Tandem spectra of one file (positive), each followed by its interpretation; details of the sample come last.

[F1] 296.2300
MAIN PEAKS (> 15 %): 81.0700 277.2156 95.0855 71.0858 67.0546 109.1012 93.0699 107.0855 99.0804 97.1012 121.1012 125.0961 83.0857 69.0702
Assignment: Tentatively the lipid FA 18:3;O (C18H30O3, [M+H]+). What was isolated is the M+1 isotope of that ion. tR 238 s.

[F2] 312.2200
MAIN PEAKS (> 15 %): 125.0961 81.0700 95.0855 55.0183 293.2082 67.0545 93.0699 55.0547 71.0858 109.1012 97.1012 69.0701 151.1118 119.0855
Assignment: Small ions: 119.0855 C9H11+, 109.1012 C8H13+, 97.1012 C7H13+, 95.0855 C7H11+, 93.0699 C7H9+, 81.0700 C6H9+, 71.0858 C5H11+, 69.0701 C5H9+, 67.0545 C5H7+, 55.0547 C4H7+, 55.0183 C3H3O+. No formula scored well. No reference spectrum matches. tR 241 s.

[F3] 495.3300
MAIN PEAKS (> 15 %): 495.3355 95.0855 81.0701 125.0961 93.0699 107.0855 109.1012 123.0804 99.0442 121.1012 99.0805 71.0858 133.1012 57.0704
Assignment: Tentative composition C28H47O7+. tR 249 s.
Peak assignments: m/z 57.0704 C4H9+; m/z 71.0858 C5H11+; m/z 81.0701 C6H9+; m/z 93.0699 C7H9+; m/z 95.0855 C7H11+; m/z 99.0442 C5H7O2+; m/z 99.0805 C6H11O+; m/z 107.0855 C8H11+; m/z 109.1012 C8H13+; m/z 495.3355 precursor

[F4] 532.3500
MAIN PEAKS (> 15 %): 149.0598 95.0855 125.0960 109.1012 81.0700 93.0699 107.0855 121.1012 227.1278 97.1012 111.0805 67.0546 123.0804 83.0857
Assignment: Small ions: 109.1012 C8H13+, 107.0855 C8H11+, 97.1012 C7H13+, 95.0855 C7H11+, 93.0699 C7H9+, 83.0857 C6H11+, 81.0700 C6H9+, 67.0546 C5H7+. Candidate ion formulas, none certain: C27H50NO9+ 0.17. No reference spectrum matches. tR 237 s.

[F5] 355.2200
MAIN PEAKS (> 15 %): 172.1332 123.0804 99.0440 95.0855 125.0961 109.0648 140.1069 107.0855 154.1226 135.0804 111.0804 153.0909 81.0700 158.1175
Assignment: Tentative composition C18H31N2O5+. A better scan would help confirm this. tR 144 s.
Peak assignments: m/z 81.0700 C6H9+; m/z 95.0855 C7H11+; m/z 99.0440 C5H7O2+; m/z 107.0855 C8H11+; m/z 109.0648 C7H9O+; m/z 111.0804 C7H11O+; m/z 140.1069 C8H14NO+; m/z 153.0909 C9H13O2+; m/z 154.1226 C9H16NO+; m/z 158.1175 C8H16NO2+ (loss of C10H15NO3); m/z 172.1332 C9H18NO2+ (loss of C9H13NO3)

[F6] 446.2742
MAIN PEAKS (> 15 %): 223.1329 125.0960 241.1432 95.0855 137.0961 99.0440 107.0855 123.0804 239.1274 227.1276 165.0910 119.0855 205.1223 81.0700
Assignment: C22H40NO8+; most likely C22H36O8 as [M+NH4]+. No structure assigned. A better scan would help confirm this. tR 184 s.
Candidates for C22H36O8 [M+NH4]+, with the chance of each: 0.09 CC1(C)OCC(C2OC(C)(C)OC2C=CC2OC(C)(C)OC2C2COC(C)(C)O2)O1; 0.03 CCOC(=O)CC1OC2CC3OC4COC(C)(C)OC4CCC3OC2(C)CC1(C)O; 0.88 none of these
Peak assignments: m/z 81.0700 C6H9+; m/z 95.0855 C7H11+; m/z 99.0440 C5H7O2+; m/z 107.0855 C8H11+; m/z 119.0855 C9H11+; m/z 137.0961 C9H13O+; m/z 165.0910 C10H13O2+; m/z 205.1223 C13H17O2+; m/z 223.1329 C13H19O3+; m/z 227.1276 C12H19O4+; m/z 239.1274 C13H19O4+; m/z 241.1432 C13H21O4+

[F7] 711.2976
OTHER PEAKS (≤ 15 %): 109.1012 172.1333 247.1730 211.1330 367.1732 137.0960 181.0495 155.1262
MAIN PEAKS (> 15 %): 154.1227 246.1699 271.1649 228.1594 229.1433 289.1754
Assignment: Small ions: 109.1012 C8H13+. No formula scored well. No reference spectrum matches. tR 129 s.

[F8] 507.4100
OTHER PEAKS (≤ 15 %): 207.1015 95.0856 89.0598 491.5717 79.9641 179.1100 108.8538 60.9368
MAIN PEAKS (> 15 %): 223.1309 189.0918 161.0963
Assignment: Small ions: 95.0856 C7H11+, 89.0598 C4H9O2+. No formula scored well. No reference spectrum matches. tR 342 s.

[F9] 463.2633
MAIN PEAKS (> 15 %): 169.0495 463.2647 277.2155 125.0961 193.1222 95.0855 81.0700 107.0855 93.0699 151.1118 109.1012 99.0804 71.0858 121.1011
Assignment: Small ions: 109.1012 C8H13+, 107.0855 C8H11+, 95.0855 C7H11+, 93.0699 C7H9+, 81.0700 C6H9+, 71.0858 C5H11+. No formula scored well. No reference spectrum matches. tR 212 s.

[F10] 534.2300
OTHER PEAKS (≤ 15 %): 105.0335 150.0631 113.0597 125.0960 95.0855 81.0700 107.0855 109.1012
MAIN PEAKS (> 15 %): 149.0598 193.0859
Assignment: C27H36NO10+; most likely C27H32O10 as [M+NH4]+. No structure assigned. Class: Benzene and substituted derivatives. tR 242 s.
Candidates for C27H32O10 [M+NH4]+, with the chance of each: 0.17 O=C(CCCC(=O)OCCOCCOC(=O)c1ccccc1)OCCOCCOC(=O)c1ccccc1 (in silico); 0.03 CC(CC(=O)OCCOCCOC(=O)c1ccccc1)C(=O)OCCOCCOC(=O)c1ccccc1 (in silico); 0.80 none of these
Peak assignments: m/z 105.0335 C7H5O+; m/z 113.0597 C6H9O2+; m/z 149.0598 C9H9O2+; m/z 193.0859 C11H13O3+

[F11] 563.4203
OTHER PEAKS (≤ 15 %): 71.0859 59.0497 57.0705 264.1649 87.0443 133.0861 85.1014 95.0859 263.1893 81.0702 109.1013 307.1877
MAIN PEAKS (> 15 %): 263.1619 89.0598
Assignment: Small ions: 95.0859 C7H11+, 89.0598 C4H9O2+, 87.0443 C4H7O2+, 85.1014 C6H13+, 71.0859 C5H11+, 59.0497 C3H7O+, 57.0705 C4H9+. No formula scored well. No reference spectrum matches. tR 329 s.

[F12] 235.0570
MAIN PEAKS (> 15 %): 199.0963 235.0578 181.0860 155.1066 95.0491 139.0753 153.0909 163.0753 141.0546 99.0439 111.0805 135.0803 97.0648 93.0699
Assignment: Tentative composition C10H12NaO5+. This ion alone may not settle the call. tR 45 s.
Peak assignments: m/z 93.0699 C7H9+ (loss of C3H3NaO5); m/z 95.0491 C6H7O+ (loss of C4H5NaO4); m/z 97.0648 C6H9O+ (loss of C4H3NaO4); m/z 99.0439 C5H7O2+ (loss of C5H5NaO3); m/z 111.0805 C7H11O+ (loss of C3HNaO4); m/z 139.0753 C8H11O2+ (loss of C2HNaO3); m/z 141.0546 C7H9O3+ (loss of C3H3NaO2); m/z 235.0578 precursor

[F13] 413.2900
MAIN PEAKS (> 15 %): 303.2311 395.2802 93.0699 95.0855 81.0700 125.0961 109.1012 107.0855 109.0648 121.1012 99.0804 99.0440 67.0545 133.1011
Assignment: C23H41O6+; most likely C23H40O6 as [M+H]+. No structure assigned. tR 233 s.
Peak assignments: m/z 67.0545 C5H7+; m/z 81.0700 C6H9+; m/z 93.0699 C7H9+; m/z 95.0855 C7H11+; m/z 99.0440 C5H7O2+; m/z 99.0804 C6H11O+; m/z 107.0855 C8H11+; m/z 109.0648 C7H9O+; m/z 109.1012 C8H13+; m/z 303.2311 C20H31O2+ (loss of C3H10O4); m/z 395.2802 C23H39O5+ (loss of H2O)

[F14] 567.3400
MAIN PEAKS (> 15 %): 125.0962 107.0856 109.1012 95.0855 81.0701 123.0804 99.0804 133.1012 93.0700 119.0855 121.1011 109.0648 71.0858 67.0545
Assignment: Small ions: 119.0855 C9H11+, 109.1012 C8H13+, 107.0856 C8H11+, 95.0855 C7H11+, 93.0700 C7H9+, 81.0701 C6H9+, 71.0858 C5H11+, 67.0545 C5H7+. Candidate ion formulas, none certain: C27H51O12+ 0.15. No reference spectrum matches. tR 229 s.

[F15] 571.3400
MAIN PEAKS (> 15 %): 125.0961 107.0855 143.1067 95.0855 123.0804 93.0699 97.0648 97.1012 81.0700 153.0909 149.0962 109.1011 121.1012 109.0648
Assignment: Small ions: 109.1011 C8H13+, 107.0855 C8H11+, 97.1012 C7H13+, 95.0855 C7H11+, 93.0699 C7H9+, 81.0700 C6H9+. Candidate ion formulas, none certain: C37H47O5+ 0.18. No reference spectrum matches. tR 195 s.

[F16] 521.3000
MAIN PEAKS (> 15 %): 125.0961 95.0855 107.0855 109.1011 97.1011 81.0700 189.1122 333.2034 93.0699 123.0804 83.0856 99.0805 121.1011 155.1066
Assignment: Small ions: 109.1011 C8H13+, 107.0855 C8H11+, 97.1011 C7H13+, 95.0855 C7H11+, 93.0699 C7H9+, 83.0856 C6H11+, 81.0700 C6H9+. Candidate ion formulas, none certain: C29H46O6P+ 0.17; C31H41N2O5+ 0.11. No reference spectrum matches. tR 222 s.

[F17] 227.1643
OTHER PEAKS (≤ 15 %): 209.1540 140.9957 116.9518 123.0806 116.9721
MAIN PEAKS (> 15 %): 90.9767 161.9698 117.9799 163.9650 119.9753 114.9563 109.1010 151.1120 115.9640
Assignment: Tentative composition C13H23O3+. This spectrum alone may not be enough to confirm it. Much of the strong signal is not assigned to this ion. tR 367 s.

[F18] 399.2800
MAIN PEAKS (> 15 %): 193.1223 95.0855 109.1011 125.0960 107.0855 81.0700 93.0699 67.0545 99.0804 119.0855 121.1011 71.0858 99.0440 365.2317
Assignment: Small ions: 119.0855 C9H11+, 109.1011 C8H13+, 107.0855 C8H11+, 95.0855 C7H11+, 93.0699 C7H9+, 81.0700 C6H9+, 71.0858 C5H11+, 67.0545 C5H7+. No formula scored well. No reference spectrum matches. tR 224 s.

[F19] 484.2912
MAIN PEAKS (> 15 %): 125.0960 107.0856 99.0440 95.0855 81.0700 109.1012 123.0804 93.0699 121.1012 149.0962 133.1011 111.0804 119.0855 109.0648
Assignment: Tentative composition C25H42NO8+. tR 200 s.
Peak assignments: m/z 81.0700 C6H9+; m/z 93.0699 C7H9+; m/z 95.0855 C7H11+; m/z 99.0440 C5H7O2+; m/z 107.0856 C8H11+; m/z 109.0648 C7H9O+; m/z 109.1012 C8H13+; m/z 111.0804 C7H11O+; m/z 119.0855 C9H11+

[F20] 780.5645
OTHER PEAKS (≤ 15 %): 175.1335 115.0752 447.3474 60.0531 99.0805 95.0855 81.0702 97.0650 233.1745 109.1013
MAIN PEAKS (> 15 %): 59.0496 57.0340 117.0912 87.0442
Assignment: Small ions: 95.0855 C7H11+, 87.0442 C4H7O2+, 59.0496 C3H7O+, 57.0340 C3H5O+. No formula scored well. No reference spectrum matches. tR 311 s.

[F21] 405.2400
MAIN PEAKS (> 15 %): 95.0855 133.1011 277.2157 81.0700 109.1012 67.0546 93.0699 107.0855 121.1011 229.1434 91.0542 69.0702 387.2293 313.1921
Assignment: Tentative composition C22H33N2O5+. This ion alone may not settle the call. tR 213 s.
Peak assignments: m/z 67.0546 C5H7+; m/z 69.0702 C5H9+; m/z 81.0700 C6H9+; m/z 91.0542 C7H7+; m/z 93.0699 C7H9+; m/z 95.0855 C7H11+; m/z 107.0855 C8H11+; m/z 109.1012 C8H13+; m/z 229.1434 C12H21O4+ (loss of C10H12N2O); m/z 277.2157 C18H29O2+ (loss of C4H4N2O3); m/z 313.1921 C19H25N2O2+ (loss of C3H8O3); m/z 387.2293 C22H31N2O4+ (loss of H2O)

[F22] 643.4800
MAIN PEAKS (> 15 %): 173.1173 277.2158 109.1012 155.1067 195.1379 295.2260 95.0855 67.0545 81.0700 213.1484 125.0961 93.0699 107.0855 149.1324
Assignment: Tentative composition C36H67O9+. This ion alone may not settle the call. tR 177 s.
Peak assignments: m/z 67.0545 C5H7+; m/z 81.0700 C6H9+; m/z 93.0699 C7H9+; m/z 95.0855 C7H11+; m/z 107.0855 C8H11+; m/z 109.1012 C8H13+; m/z 149.1324 C11H17+; m/z 155.1067 C9H15O2+; m/z 173.1173 C9H17O3+; m/z 195.1379 C12H19O2+; m/z 213.1484 C12H21O3+; m/z 277.2158 C18H29O2+; m/z 295.2260 C18H31O3+

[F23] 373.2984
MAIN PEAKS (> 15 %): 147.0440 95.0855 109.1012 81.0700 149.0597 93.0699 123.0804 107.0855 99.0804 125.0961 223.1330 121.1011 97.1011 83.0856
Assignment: Tentative composition C21H41O5+. tR 211 s.
Peak assignments: m/z 81.0700 C6H9+; m/z 83.0856 C6H11+; m/z 93.0699 C7H9+; m/z 95.0855 C7H11+; m/z 97.1011 C7H13+; m/z 99.0804 C6H11O+; m/z 107.0855 C8H11+; m/z 109.1012 C8H13+; m/z 149.0597 C9H9O2+

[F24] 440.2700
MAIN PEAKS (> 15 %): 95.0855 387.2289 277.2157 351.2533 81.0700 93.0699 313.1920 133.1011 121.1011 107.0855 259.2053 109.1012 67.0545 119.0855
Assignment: Small ions: 119.0855 C9H11+, 109.1012 C8H13+, 107.0855 C8H11+, 95.0855 C7H11+, 93.0699 C7H9+, 81.0700 C6H9+, 67.0545 C5H7+. Candidate ion formulas, none certain: C29H34N3O+ 0.12. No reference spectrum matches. tR 213 s.

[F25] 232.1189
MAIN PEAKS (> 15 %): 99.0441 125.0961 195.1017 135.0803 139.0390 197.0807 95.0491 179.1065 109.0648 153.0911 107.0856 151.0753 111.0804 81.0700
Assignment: C10H18NO5+; most likely C10H14O5 as [M+NH4]+. No structure assigned. A better scan would help confirm this. tR 73 s.
Peak assignments: m/z 81.0700 C6H9+ (loss of C4H9NO5); m/z 95.0491 C6H7O+ (loss of C4H11NO4); m/z 99.0441 C5H7O2+ (loss of C5H11NO3); m/z 107.0856 C8H11+ (loss of C2H7NO5); m/z 109.0648 C7H9O+ (loss of C3H9NO4); m/z 111.0804 C7H11O+ (loss of C3H7NO4); m/z 139.0390 C7H7O3+ (loss of C3H11NO2); m/z 151.0753 C9H11O2+ (loss of CH7NO3); m/z 153.0911 C9H13O2+ (loss of CH5NO3); m/z 197.0807 C10H13O4+ (loss of H2O + NH3)

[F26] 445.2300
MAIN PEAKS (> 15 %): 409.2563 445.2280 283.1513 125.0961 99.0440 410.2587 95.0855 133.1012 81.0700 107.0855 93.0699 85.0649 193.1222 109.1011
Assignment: Precursor loses HCl to 409.2563. Small ions: 109.1011 C8H13+, 107.0855 C8H11+, 95.0855 C7H11+, 93.0699 C7H9+, 81.0700 C6H9+. No formula scored well. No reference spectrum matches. tR 214 s.

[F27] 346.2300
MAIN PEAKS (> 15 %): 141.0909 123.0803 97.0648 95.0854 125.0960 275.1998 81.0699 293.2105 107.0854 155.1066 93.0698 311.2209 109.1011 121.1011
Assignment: Small ions: 109.1011 C8H13+, 107.0854 C8H11+, 95.0854 C7H11+, 93.0698 C7H9+, 81.0699 C6H9+. No formula scored well. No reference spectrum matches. tR 160 s.

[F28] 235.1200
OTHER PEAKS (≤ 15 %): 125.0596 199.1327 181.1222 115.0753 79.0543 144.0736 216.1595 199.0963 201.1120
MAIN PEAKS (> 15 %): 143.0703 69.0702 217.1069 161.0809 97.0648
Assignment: Small ions: 79.0543 C6H7+, 69.0702 C5H9+. No formula scored well. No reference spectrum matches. tR 96 s.

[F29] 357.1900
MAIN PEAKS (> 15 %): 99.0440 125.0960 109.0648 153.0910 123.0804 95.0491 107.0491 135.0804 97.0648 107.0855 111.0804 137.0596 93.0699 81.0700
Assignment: Tentative composition C18H29O7+. tR 138 s.
Peak assignments: m/z 81.0700 C6H9+; m/z 93.0699 C7H9+; m/z 95.0491 C6H7O+; m/z 97.0648 C6H9O+; m/z 99.0440 C5H7O2+; m/z 107.0491 C7H7O+; m/z 107.0855 C8H11+; m/z 109.0648 C7H9O+; m/z 111.0804 C7H11O+; m/z 137.0596 C8H9O2+; m/z 153.0910 C9H13O2+

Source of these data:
Organism: Homo sapiens
Mass spectrometer: Q Exactive
Extract: ethanol-water (9:1)
Time: day 6
Material: oral cavity swab
Method: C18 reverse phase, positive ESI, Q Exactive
